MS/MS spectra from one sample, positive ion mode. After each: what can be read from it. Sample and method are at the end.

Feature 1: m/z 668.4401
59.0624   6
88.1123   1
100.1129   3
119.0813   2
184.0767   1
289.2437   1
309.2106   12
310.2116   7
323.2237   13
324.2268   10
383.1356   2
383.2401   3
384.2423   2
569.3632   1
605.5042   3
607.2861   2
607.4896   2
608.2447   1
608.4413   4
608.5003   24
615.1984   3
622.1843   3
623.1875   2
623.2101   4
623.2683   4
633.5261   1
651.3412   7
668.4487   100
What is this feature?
Low-mass fragments fit 119.0813 C4H11N2O2+, 100.1129 C6H14N+, 88.1123 C5H14N+. No formula scored well. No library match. It comes off at 3.1 min.

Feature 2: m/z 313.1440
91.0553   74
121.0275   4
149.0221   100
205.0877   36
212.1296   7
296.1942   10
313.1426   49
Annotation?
Ion formula C19H21O4+; adduct and structure open. A better scan would help confirm this. It comes off at 3.1 min.

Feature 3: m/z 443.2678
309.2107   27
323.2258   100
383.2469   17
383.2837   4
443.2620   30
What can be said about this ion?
Precursor loses C2H4O2 to 383.2469. Ranked ion formulas (unconfirmed): C21H39N4O4S+ (score 0.27, explains 100%). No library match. It comes off at 3.1 min.

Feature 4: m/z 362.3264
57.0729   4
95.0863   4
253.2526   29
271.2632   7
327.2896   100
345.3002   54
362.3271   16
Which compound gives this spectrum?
Probably MG 17:0, C20H40O4, as [M+NH4]+. It comes off at 3.1 min.
Peak formulas, by exact mass: m/z 362.3271 C20H44NO4+ (precursor); m/z 345.3002 C20H41O4+ (NH3 lost); m/z 327.2896 C20H39O3+ (H2O + NH3 lost); m/z 271.2632 C17H35O2+ (C3H9NO2 lost); m/z 253.2526 C17H33O+; m/z 95.0863 C7H11+

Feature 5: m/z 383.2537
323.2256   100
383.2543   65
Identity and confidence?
Ion formula probably C20H40KO4+. Another ion of the same compound would help confirm this. It comes off at 3.1 min.

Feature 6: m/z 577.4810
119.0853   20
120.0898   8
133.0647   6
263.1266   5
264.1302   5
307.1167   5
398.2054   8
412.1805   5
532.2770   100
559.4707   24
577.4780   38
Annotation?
Ion formula probably C36H65O5+. A better scan would help confirm this. It comes off at 3.0 min.

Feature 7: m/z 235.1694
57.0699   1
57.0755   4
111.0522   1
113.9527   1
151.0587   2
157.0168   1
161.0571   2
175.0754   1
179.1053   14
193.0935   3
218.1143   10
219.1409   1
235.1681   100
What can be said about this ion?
Ion formula C15H23O2+; adduct and structure open. A better scan would help confirm this. It comes off at 3.1 min.

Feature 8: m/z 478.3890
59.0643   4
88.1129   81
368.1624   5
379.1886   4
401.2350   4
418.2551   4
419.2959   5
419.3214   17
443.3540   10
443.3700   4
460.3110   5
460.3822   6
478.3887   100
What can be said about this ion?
Ion formula C29H52NO4+; adduct and structure open. A better scan would help confirm this. It comes off at 3.1 min.
Peak formulas, by exact mass: m/z 478.3887 C29H52NO4+ (precursor); m/z 443.3540 C29H47O3+ (H2O + NH3 lost); m/z 88.1129 C5H14N+

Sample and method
Study design: Plasma untargeted metabolomics and lipidomics of scleroderma patients at low or high risk of pulmonary arterial hypertension (PAH) compared with healthy controls. High-risk patients underwent catheterization and were classed as normal, borderline or PAH. Blood was drawn at rest and at peak exercise.
Run type: pooled QC
Method: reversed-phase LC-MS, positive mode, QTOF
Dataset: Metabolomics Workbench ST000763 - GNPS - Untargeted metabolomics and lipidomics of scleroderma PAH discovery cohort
Keywords: Metabolomics Workbench, ST000763, MS analysis
Accession: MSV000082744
